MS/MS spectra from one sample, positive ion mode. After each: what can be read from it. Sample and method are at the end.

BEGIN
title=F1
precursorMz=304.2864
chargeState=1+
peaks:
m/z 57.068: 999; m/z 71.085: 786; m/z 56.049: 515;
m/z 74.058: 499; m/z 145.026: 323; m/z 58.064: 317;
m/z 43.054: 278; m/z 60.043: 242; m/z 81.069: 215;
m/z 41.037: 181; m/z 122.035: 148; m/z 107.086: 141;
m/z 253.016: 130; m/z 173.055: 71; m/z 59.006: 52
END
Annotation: Ion formula probably C17H38NO3+. Confidence 0.77. Eluted at 6.2 min.
Assigned peaks: 43.054 = C3H7+ | 56.049 = C3H6N+ | 57.068 = C4H9+ | 58.064 = C3H8N+ | 71.085 = C5H11+ | 74.058 = C3H8NO+ | 81.069 = C6H9+

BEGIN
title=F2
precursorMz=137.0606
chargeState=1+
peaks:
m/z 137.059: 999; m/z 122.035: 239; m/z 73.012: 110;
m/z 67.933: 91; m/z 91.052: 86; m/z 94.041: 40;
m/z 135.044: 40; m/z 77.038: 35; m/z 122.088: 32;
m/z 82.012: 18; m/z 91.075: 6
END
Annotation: C8H9O2+; most likely C8H8O2 as [M+H]+. No structure assigned. Eluted at 6.3 min.

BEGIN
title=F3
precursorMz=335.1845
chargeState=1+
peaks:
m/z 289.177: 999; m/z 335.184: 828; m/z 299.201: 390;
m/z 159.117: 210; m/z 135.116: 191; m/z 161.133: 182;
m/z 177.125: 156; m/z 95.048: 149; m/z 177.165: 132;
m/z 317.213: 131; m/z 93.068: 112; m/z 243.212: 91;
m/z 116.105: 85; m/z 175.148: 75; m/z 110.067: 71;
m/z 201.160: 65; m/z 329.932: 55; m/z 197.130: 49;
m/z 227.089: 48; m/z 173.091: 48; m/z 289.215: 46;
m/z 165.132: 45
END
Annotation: Fragments with one fitting formula: 135.116 C10H15+, 93.068 C7H9+. No confident formula. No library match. Eluted at 6.3 min.

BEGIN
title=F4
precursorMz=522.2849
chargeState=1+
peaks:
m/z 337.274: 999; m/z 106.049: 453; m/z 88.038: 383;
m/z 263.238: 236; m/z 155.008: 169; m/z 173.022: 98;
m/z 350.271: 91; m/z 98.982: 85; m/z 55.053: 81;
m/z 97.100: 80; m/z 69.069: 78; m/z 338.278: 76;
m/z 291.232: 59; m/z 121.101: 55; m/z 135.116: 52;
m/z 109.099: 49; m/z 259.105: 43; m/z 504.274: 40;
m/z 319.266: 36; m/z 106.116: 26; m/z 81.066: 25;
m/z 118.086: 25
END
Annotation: The ion is C24H45NO9P+. A better scan would help confirm this. Eluted at 6.6 min.

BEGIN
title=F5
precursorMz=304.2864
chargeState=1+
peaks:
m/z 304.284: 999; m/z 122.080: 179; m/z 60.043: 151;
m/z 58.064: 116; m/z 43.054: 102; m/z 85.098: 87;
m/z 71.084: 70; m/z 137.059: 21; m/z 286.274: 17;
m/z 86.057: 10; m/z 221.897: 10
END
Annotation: Ion formula probably C17H38NO3+. Confidence 0.86. Eluted at 6.2 min.
Assigned peaks: 43.054 = C3H7+ | 58.064 = C3H8N+ | 60.043 = C2H6NO+ | 71.084 = C5H11+ | 122.080 = C4H12NO3+ | 304.284 = precursor

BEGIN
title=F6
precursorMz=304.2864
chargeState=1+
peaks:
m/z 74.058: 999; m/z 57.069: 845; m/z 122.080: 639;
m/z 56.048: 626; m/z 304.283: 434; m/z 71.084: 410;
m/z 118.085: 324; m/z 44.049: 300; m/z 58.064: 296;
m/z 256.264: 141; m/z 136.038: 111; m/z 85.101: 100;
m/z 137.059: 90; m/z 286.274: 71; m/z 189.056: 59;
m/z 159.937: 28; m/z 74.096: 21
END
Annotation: C17H38NO3+; most likely C17H37NO3 as [M+H]+. No structure assigned. Confidence 0.78. Eluted at 6.2 min.
Chance of each structure for C17H37NO3 [M+H]+: 0.51 N,N-bis(2-hydroxyethyl)tridecan-1-amine oxide, CCCCCCCCCCCCC[N+]([O-])(CCO)CCO | 0.03 CCCCCCCCCCCC(C)[N+]([O-])(CCO)CCO (in silico) | 0.46 something else
Assigned peaks: 44.049 = C2H6N+ | 57.069 = C4H9+ | 58.064 = C3H8N+ | 71.084 = C5H11+ | 85.101 = C6H13+ | 118.085 = C5H12NO2+ | 122.080 = C4H12NO3+ | 304.283 = precursor

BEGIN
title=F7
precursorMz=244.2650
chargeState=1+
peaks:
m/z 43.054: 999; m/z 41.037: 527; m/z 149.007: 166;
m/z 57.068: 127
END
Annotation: Ion formula probably C15H34NO+. Confidence 0.88. Eluted at 6.3 min.
Assigned peaks: 41.037 = C3H5+ | 43.054 = C3H7+

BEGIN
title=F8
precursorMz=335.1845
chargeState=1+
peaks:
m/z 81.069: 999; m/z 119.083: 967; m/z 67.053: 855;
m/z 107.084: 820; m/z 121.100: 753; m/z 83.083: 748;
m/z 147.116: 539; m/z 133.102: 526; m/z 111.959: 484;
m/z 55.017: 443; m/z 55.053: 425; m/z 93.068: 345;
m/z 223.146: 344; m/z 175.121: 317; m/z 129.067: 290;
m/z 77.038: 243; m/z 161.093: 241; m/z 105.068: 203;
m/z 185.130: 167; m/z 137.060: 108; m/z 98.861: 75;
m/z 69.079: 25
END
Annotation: Ion formula probably C17H28NaO5+. A better scan would help confirm this. Confidence 0.77. Eluted at 6.4 min.
Chance of each structure for C17H28O5 [M+Na]+: 0.19 Arteether, CCOC1OC2OC3(C)CCC4C(C)CCC(C1C)C24OO3 | 0.81 something else
Assigned peaks: 55.017 = C3H3O+ | 67.053 = C5H7+ | 77.038 = C6H5+ | 81.069 = C6H9+ | 93.068 = C7H9+ | 105.068 = C8H9+ | 107.084 = C8H11+ | 121.100 = C9H13+ | 137.060 = C8H9O2+ | 147.116 = C11H15+ | 161.093 = C9H14NaO+

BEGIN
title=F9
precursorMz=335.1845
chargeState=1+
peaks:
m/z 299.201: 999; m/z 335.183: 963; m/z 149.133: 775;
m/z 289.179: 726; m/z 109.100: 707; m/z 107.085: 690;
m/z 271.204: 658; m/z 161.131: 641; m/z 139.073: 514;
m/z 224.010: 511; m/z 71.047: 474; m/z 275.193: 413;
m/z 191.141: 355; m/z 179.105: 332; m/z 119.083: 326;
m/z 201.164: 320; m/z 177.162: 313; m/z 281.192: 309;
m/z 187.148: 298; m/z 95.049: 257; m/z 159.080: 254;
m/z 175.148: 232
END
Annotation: Ion formula probably C17H28NaO5+. Eluted at 6.4 min.

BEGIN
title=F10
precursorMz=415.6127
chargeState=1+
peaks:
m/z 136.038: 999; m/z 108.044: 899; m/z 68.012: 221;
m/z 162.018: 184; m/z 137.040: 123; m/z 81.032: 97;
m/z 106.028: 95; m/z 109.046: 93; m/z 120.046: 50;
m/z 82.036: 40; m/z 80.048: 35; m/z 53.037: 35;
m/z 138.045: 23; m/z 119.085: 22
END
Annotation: Fragments with one fitting formula: 108.044 C6H6NO+, 68.012 C3H2NO+. No confident formula. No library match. Eluted at 6.4 min.

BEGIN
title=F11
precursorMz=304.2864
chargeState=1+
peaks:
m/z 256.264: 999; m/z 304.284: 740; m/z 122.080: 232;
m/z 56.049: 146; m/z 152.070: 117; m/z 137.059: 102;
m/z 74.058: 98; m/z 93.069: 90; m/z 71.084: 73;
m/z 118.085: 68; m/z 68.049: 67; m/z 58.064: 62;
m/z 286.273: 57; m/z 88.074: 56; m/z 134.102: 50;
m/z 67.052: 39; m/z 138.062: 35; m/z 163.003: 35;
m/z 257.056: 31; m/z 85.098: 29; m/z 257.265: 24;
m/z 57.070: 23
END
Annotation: The ion is C17H38NO3+. Eluted at 6.3 min.

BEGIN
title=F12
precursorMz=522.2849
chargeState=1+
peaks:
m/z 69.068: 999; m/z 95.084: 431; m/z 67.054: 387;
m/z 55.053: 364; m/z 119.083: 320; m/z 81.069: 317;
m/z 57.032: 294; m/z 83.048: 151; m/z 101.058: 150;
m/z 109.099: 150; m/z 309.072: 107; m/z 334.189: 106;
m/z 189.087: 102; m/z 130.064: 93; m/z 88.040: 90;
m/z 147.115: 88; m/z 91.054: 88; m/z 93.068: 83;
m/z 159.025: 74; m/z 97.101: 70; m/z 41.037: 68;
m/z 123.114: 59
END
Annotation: Ion formula probably C24H45NO9P+. A better scan would help confirm this. Confidence 0.80. Eluted at 6.6 min.
Assigned peaks: 55.053 = C4H7+ | 57.032 = C3H5O+ | 67.054 = C5H7+ | 69.068 = C5H9+ | 81.069 = C6H9+ | 83.048 = C5H7O+ | 91.054 = C7H7+ | 93.068 = C7H9+ | 97.101 = C7H13+ | 130.064 = C9H8N+ | 147.115 = C11H15+ | 309.072 = C11H18O8P+

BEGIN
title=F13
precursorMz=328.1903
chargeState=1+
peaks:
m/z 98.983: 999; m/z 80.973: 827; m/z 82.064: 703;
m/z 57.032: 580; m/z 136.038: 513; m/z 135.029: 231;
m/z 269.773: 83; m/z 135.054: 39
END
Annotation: Ion formula probably C13H31NO6P+. A better scan would help confirm this. Confidence 0.75. Eluted at 6.3 min.
Assigned peaks: 80.973 = H2O3P+ | 82.064 = C5H8N+ | 98.983 = H4O4P+ | 136.038 = C7H6NO2+

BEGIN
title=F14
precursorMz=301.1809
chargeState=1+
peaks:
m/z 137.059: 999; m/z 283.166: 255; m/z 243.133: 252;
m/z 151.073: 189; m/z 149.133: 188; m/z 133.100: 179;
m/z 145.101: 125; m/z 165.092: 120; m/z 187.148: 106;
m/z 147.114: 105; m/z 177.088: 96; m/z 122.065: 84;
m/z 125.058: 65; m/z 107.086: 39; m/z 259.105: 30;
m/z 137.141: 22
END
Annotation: C19H25O3+; most likely C19H24O3 as [M+H]+. No structure assigned. Likely class: Steroids and steroid derivatives. Confidence 0.87. Eluted at 6.4 min.
Chance of each structure for C19H24O3 [M+H]+: 0.32 2-methoxyestrone, COc1cc2c(cc1O)CCC1C2CCC2(C)C(=O)CCC12 | 0.09 CC12C=CC(=O)C(O)=C1CCC1C2CCC2(C)C(=O)CCC12 | 0.09 CC12C=C(O)C(=O)C=C1CCC1C2CCC2(C)C(=O)CCC12 | 0.07 2-hydroxy-3-methoxy-estrone, COc1cc2c(cc1O)C1CCC3(C)C(=O)CCC3C1CC2 | 0.43 something else
Assigned peaks: 125.058 = C7H9O2+ | 133.100 = C10H13+ | 137.059 = C8H9O2+ | 145.101 = C11H13+ | 187.148 = C14H19+ | 283.166 = C19H23O2+

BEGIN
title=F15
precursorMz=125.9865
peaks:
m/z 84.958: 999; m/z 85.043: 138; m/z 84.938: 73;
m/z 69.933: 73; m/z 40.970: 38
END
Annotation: Reads as inorganic or metal-containing ion. Confidence 0.65. Eluted at 6.0 min.

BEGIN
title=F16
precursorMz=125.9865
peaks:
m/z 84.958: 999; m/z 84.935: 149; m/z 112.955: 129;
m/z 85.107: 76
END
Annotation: Reads as inorganic or metal-containing ion. Confidence 0.65. Eluted at 6.0 min.

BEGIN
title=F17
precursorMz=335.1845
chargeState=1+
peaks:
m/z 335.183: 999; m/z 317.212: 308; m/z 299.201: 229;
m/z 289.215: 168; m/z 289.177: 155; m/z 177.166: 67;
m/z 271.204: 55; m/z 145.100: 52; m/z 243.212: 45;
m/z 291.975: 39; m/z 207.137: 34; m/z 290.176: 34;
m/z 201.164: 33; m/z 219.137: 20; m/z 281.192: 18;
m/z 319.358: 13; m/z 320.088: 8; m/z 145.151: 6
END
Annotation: Ion formula probably C17H28NaO5+. A better scan would help confirm this. Eluted at 6.4 min.

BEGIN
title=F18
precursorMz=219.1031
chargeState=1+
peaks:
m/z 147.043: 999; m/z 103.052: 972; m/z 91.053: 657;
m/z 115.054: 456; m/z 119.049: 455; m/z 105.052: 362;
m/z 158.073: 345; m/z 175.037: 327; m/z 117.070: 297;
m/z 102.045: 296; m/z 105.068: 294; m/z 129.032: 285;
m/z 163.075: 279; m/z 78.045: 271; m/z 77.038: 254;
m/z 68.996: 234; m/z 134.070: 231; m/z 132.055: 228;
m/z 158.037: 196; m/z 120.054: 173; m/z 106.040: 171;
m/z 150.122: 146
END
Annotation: Ion formula probably C13H15O3+. Confidence 0.87. Eluted at 5.9 min.
Assigned peaks: 68.996 = C3HO2+ | 77.038 = C6H5+ | 78.045 = C6H6+• | 91.053 = C7H7+ | 102.045 = C8H6+• | 103.052 = C8H7+ | 105.068 = C8H9+ | 106.040 = C7H6O+• | 115.054 = C9H7+ | 117.070 = C9H9+ | 119.049 = C8H7O+ | 129.032 = C9H5O+ | 132.055 = C9H8O+• | 147.043 = C9H7O2+ | 175.037 = C10H7O3+

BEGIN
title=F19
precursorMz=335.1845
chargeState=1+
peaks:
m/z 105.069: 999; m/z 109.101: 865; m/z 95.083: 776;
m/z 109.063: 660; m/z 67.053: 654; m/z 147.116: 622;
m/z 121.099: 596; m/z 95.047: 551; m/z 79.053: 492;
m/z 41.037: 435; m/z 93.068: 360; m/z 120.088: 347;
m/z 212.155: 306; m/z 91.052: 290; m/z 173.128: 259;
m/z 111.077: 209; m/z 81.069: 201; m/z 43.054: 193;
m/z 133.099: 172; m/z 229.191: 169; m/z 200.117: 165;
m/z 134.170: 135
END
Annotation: Ion formula probably C17H28NaO5+. A better scan would help confirm this. Confidence 0.77. Eluted at 6.3 min.
Chance of each structure for C17H28O5 [M+Na]+: 0.19 Arteether, CCOC1OC2OC3(C)CCC4C(C)CCC(C1C)C24OO3 | 0.81 something else
Assigned peaks: 43.054 = C3H7+ | 79.053 = C6H7+ | 81.069 = C6H9+ | 93.068 = C7H9+ | 95.047 = C4H8NaO+ | 105.069 = C8H9+ | 109.063 = C7H9O+ | 109.101 = C8H13+ | 111.077 = C5H12NaO+ | 121.099 = C9H13+ | 147.116 = C11H15+ | 200.117 = C12H17NaO+• | 212.155 = C16H20+•

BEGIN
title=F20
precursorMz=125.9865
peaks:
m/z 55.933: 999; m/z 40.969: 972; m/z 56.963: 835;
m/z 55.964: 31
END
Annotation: Reads as inorganic or metal-containing ion. Confidence 0.80. Eluted at 6.0 min.

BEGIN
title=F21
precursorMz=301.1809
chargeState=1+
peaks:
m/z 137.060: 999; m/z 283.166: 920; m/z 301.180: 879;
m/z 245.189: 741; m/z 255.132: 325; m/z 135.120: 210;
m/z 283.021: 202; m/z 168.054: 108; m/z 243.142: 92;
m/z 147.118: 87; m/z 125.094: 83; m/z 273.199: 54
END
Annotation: Neutral losses: H2O to 283.166. Tentative formulas, best first: C19H25O3+, score 0.94. The first would be C19H24O3 as [M+H]+. If C19H25O3+: main product ions: 283.166 C19H23O2+, 245.189 C17H25O+, 137.060 C8H9O2+, 125.094 C8H13O+. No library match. Eluted at 6.4 min.

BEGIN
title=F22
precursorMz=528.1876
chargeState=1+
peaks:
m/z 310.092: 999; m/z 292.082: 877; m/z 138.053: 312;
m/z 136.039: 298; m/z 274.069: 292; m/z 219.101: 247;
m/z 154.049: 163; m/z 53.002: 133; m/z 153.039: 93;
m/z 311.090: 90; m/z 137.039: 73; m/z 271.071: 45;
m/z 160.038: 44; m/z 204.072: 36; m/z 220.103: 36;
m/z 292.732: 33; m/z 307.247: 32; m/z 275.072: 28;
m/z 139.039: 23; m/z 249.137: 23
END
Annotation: No confident formula. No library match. Eluted at 6.2 min.

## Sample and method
Organism or sample type: Aspergillus parvulus
Acquired on: 6545 Q-TOF LC/MS
Strain: IBT 22039
Medium: potato dextrose agar
Setting: agar plate screening
Title: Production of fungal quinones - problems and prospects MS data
